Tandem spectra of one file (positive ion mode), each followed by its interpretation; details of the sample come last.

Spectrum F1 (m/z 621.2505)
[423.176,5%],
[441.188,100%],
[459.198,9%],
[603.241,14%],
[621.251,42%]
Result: Tentative composition C29H42NaO13+. RT = 291 s.
Peak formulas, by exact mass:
- 423.176: C23H28NaO6+ loss of C6H14O7
- 441.188: C23H30NaO7+ loss of C6H12O6
- 459.198: C23H32NaO8+ loss of C6H10O5
- 603.241: C29H40NaO12+ loss of H2O
- 621.251: C29H42NaO13+ precursor

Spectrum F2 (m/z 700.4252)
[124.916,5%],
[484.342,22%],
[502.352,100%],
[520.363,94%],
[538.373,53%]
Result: Tentative composition C36H62NO12+. Another ion of the same compound would help confirm this. RT = 292 s.
Peak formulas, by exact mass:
- 484.342: C27H48O7+•
- 502.352: C30H48NO5+ loss of C6H14O7
- 520.363: C30H50NO6+ loss of C6H12O6
- 538.373: C30H52NO7+ loss of C6H10O5

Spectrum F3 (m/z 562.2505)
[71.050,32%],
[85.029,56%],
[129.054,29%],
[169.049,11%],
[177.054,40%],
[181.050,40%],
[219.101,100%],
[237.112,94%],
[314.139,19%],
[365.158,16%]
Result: Tentative composition C25H40NO13+. RT = 293 s.
Peak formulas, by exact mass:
- 71.050: C4H7O+
- 85.029: C4H5O2+
- 129.054: C6H9O3+
- 169.049: C8H9O4+
- 177.054: C10H9O3+
- 181.050: C9H9O4+
- 219.101: C13H15O3+
- 237.112: C13H17O4+

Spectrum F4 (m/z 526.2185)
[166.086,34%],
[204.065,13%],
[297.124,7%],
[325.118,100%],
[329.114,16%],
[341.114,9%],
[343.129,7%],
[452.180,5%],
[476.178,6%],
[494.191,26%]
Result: Ion C27H32N3O8+, likely [M+H]+ of C27H31N3O8; structure open. Likely class: Tetrapyrroles and derivatives. RT = 294 s.
Peak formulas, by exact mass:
- 166.086: C9H12NO2+
- 204.065: C11H10NO3+
- 297.124: C17H17N2O3+
- 325.118: C18H17N2O4+
- 329.114: C17H17N2O5+ loss of C10H15NO3
- 341.114: C18H17N2O5+ loss of C9H15NO3
- 343.129: C18H19N2O5+ loss of C9H13NO3
- 452.180: C24H26N3O6+ loss of C3H6O2
- 494.191: C26H28N3O7+ loss of CH4O

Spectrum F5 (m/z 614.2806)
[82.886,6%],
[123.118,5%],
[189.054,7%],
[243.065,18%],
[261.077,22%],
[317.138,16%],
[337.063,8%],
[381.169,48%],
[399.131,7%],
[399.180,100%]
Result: Tentative composition C29H44NO13+. Some main peaks are unassigned, so the spectrum may be mixed. RT = 294 s

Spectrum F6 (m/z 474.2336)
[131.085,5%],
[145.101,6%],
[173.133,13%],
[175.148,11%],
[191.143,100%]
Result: Ion C22H36NO10+, likely [M+NH4]+ of C22H32O10; structure open. A better scan would help confirm this. RT = 297 s.
Peak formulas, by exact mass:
- 131.085: C10H11+
- 145.101: C11H13+
- 173.133: C13H17+
- 175.148: C13H19+
- 191.143: C13H19O+

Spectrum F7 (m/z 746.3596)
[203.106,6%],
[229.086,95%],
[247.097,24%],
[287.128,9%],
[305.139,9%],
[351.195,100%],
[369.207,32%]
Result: Tentative composition C35H56NO16+. RT = 298 s.
Peak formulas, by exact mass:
- 203.106: C13H15O2+
- 229.086: C14H13O3+
- 247.097: C14H15O4+
- 287.128: C17H19O4+
- 305.139: C17H21O5+
- 351.195: C23H27O3+
- 369.207: C23H29O4+

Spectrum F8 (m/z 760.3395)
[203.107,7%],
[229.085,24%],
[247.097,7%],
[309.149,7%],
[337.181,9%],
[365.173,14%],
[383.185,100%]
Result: Tentative composition C35H54NO17+. RT = 302 s.
Peak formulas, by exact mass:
- 203.107: C13H15O2+
- 229.085: C14H13O3+
- 247.097: C14H15O4+
- 309.149: C20H21O3+
- 337.181: C22H25O3+
- 365.173: C23H25O4+
- 383.185: C23H27O5+

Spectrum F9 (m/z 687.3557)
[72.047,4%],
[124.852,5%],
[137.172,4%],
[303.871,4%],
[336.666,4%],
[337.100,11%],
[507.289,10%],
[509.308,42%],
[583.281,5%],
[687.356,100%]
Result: Tentative composition C42H47N4O5+. A better scan would help confirm this. RT = 304 s.
Peak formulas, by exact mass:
- 507.289: C35H39O3+ loss of C7H8N4O2
- 583.281: C38H37N3O3+•
- 687.356: C42H47N4O5+ precursor

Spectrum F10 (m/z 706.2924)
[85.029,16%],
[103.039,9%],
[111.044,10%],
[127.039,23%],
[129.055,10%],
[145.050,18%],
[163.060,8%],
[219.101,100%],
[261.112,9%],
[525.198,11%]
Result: By mass alone: 129.055 C6H9O3+, 103.039 C4H7O3+, 85.029 C4H5O2+. No confident formula. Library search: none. RT = 305 s

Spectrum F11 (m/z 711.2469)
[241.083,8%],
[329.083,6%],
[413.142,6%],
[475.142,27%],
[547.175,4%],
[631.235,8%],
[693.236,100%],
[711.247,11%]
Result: Losses from the precursor: H2O to 693.236. Formula candidates: C34H41F2O14+, score 0.86; C40H40ClN2O8+, score 0.13. The first would be C34H40F2O14 as [M+H]+. If C34H41F2O14+: fragments: 693.236 C34H39F2O13+, 631.235 C33H37F2O10+, 547.175 C31H28FO8+, 241.083 C16H11F2+. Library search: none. RT = 306 s

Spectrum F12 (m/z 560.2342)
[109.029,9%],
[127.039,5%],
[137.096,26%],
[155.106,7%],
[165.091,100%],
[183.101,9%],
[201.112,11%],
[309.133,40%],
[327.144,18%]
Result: Ion C25H38NO13+, likely [M+NH4]+ of C25H34O13; structure open. RT = 306 s.
Peak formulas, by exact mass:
- 109.029: C6H5O2+
- 127.039: C6H7O3+
- 137.096: C9H13O+
- 155.106: C9H15O2+
- 165.091: C10H13O2+
- 183.101: C10H15O3+
- 201.112: C10H17O4+
- 309.133: C16H21O6+
- 327.144: C16H23O7+

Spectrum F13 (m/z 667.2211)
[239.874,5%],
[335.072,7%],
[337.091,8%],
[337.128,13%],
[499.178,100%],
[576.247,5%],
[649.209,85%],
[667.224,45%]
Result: Tentative composition C29H40NaO16+. RT = 309 s.
Peak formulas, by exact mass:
- 499.178: C21H32NaO12+ loss of C8H8O4
- 649.209: C29H38NaO15+ loss of H2O
- 667.224: C29H40NaO16+ precursor

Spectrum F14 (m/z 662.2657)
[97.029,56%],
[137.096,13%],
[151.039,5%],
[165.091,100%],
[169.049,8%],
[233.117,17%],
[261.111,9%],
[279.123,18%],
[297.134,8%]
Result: Tentative composition C29H44NO16+. RT = 310 s.
Peak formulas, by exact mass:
- 97.029: C5H5O2+
- 137.096: C9H13O+
- 151.039: C8H7O3+
- 165.091: C10H13O2+
- 169.049: C8H9O4+
- 233.117: C14H17O3+
- 279.123: C15H19O5+
- 297.134: C15H21O6+

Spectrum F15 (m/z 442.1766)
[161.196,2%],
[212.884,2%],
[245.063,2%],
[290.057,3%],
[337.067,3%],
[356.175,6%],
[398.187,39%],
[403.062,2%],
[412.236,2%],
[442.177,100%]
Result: Tentative composition C19H30NaO10+. What was isolated is the M+1 isotope of that ion. RT = 311 s

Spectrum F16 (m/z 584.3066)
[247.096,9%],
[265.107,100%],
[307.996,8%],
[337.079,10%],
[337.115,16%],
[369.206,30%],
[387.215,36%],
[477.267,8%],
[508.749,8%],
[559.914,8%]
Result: Tentative composition C29H46NO11+. RT = 315 s.
Peak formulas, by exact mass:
- 247.096: C14H15O4+
- 265.107: C14H17O5+
- 337.115: C13H21O10+
- 387.215: C23H31O5+ loss of C6H15NO6
- 477.267: C23H41O10+ loss of C6H5NO

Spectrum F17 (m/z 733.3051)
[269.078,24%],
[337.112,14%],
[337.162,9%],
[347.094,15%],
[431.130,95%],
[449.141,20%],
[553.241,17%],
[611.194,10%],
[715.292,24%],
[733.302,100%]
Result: Ion C35H50NaO15+, likely [M+Na]+ of C35H50O15; structure open. RT = 319 s.
Peak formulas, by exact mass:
- 269.078: C14H14NaO4+
- 337.162: C16H26NaO6+
- 431.130: C20H24NaO9+
- 449.141: C20H26NaO10+
- 553.241: C29H38NaO9+ loss of C6H12O6
- 611.194: C26H36NaO15+ loss of C9H14
- 715.292: C35H48NaO14+ loss of H2O
- 733.302: C35H50NaO15+ precursor

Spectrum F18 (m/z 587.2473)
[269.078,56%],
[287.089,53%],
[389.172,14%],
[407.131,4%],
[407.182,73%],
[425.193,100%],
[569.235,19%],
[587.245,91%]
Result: Ion C29H40NaO11+, likely [M+Na]+ of C29H40O11; structure open. RT = 319 s.
Peak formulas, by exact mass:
- 269.078: C14H14NaO4+
- 287.089: C14H16NaO5+
- 389.172: C23H26NaO4+ loss of C6H14O7
- 407.131: C18H24NaO9+ loss of C11H16O2
- 407.182: C23H28NaO5+ loss of C6H12O6
- 425.193: C23H30NaO6+ loss of C6H10O5
- 569.235: C29H38NaO10+ loss of H2O
- 587.245: C29H40NaO11+ precursor

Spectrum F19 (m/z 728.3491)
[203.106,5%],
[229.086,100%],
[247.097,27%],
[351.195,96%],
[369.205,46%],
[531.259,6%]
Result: Tentative composition C35H54NO15+. RT = 320 s.
Peak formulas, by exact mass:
- 203.106: C13H15O2+
- 229.086: C14H13O3+
- 247.097: C14H15O4+
- 351.195: C23H27O3+
- 369.205: C23H29O4+
- 531.259: C29H39O9+ loss of C6H15NO6

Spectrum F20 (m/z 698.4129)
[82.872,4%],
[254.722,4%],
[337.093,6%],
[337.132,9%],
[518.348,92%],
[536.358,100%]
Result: Tentative composition C36H60NO12+. RT = 321 s.
Peak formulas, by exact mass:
- 337.093: C16H17O8+
- 518.348: C30H48NO6+ loss of C6H12O6
- 536.358: C30H50NO7+ loss of C6H10O5

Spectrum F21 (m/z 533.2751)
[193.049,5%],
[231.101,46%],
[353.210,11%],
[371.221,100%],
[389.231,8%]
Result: Tentative composition C29H41O9+. RT = 323 s.
Peak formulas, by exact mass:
- 193.049: C10H9O4+
- 231.101: C14H15O3+
- 353.210: C23H29O3+ loss of C6H12O6
- 371.221: C23H31O4+ loss of C6H10O5
- 389.231: C23H33O5+ loss of C6H8O4

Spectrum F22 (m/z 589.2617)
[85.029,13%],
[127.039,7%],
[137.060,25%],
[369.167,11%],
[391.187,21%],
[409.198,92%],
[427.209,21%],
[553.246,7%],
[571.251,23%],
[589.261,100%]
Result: Ion C29H42NaO11+, likely [M+Na]+ of C29H42O11; structure open. RT = 325 s.
Peak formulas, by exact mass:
- 85.029: C4H5O2+
- 127.039: C6H7O3+
- 137.060: C8H9O2+
- 369.167: C20H26NaO5+
- 391.187: C23H28NaO4+ loss of C6H14O7
- 409.198: C23H30NaO5+ loss of C6H12O6
- 427.209: C23H32NaO6+ loss of C6H10O5
- 571.251: C29H40NaO10+ loss of H2O
- 589.261: C29H42NaO11+ precursor

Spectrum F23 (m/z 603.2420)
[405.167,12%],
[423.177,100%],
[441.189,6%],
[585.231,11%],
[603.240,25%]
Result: Ion C29H40NaO12+, likely [M+Na]+ of C29H40O12; structure open. RT = 327 s.
Peak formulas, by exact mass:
- 405.167: C23H26NaO5+ loss of C6H14O7
- 423.177: C23H28NaO6+ loss of C6H12O6
- 441.189: C23H30NaO7+ loss of C6H10O5
- 585.231: C29H38NaO11+ loss of H2O
- 603.240: C29H40NaO12+ precursor

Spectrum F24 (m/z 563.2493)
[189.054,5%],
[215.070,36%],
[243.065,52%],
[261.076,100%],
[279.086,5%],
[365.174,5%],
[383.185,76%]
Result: Tentative composition C29H39O11+. RT = 328 s.
Peak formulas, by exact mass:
- 189.054: C11H9O3+
- 215.070: C13H11O3+
- 243.065: C14H11O4+
- 261.076: C14H13O5+
- 279.086: C14H15O6+
- 365.174: C23H25O4+ loss of C6H14O7
- 383.185: C23H27O5+ loss of C6H12O6

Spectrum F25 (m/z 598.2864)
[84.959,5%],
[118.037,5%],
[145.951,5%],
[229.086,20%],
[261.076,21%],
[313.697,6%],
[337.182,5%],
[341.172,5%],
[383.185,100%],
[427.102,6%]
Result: The ion is C29H44NO12+. A better scan would help confirm this. Some main peaks are unassigned, so the spectrum may be mixed. RT = 329 s

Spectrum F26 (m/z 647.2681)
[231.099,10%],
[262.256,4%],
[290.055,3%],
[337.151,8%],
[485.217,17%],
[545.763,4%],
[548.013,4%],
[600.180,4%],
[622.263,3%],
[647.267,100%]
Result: Tentative composition C31H44NaO13+. RT = 338 s.
Peak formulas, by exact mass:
- 231.099: C12H16NaO3+
- 337.151: C14H25O9+
- 647.267: C31H44NaO13+ precursor

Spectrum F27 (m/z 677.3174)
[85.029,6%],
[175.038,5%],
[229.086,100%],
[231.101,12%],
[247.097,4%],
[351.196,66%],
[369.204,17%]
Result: Tentative composition C33H50NaO13+. Another ion of the same compound would help confirm this. RT = 340 s.
Peak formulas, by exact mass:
- 85.029: C4H5O2+
- 229.086: C14H13O3+
- 231.101: C14H15O3+
- 247.097: C14H15O4+
- 351.196: C23H27O3+
- 369.204: C21H30NaO4+

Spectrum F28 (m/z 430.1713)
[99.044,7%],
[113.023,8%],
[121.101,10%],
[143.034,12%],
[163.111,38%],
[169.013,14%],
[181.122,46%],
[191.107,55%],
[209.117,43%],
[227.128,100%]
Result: Ion C19H28NO10+, likely [M+NH4]+ of C19H24O10; structure open. A better scan would help confirm this. RT = 342 s.
Peak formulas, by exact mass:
- 99.044: C5H7O2+
- 113.023: C5H5O3+
- 121.101: C9H13+
- 143.034: C6H7O4+
- 163.111: C11H15O+
- 169.013: C7H5O5+
- 181.122: C11H17O2+
- 191.107: C12H15O2+
- 209.117: C12H17O3+
- 227.128: C12H19O4+
Ranked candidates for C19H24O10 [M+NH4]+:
- C=CCc1ccc(OC2OC(COC(=O)CC(=O)O)C(O)C(O)C2O)c(OC)c1 (0.19)
- something else (0.81)

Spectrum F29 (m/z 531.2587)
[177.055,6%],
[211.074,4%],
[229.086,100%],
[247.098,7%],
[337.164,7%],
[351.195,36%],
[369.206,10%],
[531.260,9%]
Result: Tentative composition C29H39O9+. A better scan would help confirm this. RT = 350 s.
Peak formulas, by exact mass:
- 177.055: C10H9O3+
- 229.086: C14H13O3+
- 247.098: C14H15O4+
- 337.164: C18H25O6+ loss of C11H14O3
- 351.195: C23H27O3+ loss of C6H12O6
- 369.206: C23H29O4+ loss of C6H10O5
- 531.260: C29H39O9+ precursor

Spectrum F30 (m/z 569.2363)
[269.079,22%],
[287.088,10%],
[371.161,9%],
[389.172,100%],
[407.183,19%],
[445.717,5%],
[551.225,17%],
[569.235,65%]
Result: Tentative composition C29H38NaO10+. RT = 354 s.
Peak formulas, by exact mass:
- 269.079: C14H14NaO4+
- 287.088: C14H16NaO5+
- 371.161: C23H24NaO3+ loss of C6H14O7
- 389.172: C23H26NaO4+ loss of C6H12O6
- 407.183: C23H28NaO5+ loss of C6H10O5
- 551.225: C29H36NaO9+ loss of H2O
- 569.235: C29H38NaO10+ precursor

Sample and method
Organism or sample type: Peperomia obtusifolia
Acquired on: Orbitrap Fusion
Setting: botanical garden, adult live plants
Material: stem
Project: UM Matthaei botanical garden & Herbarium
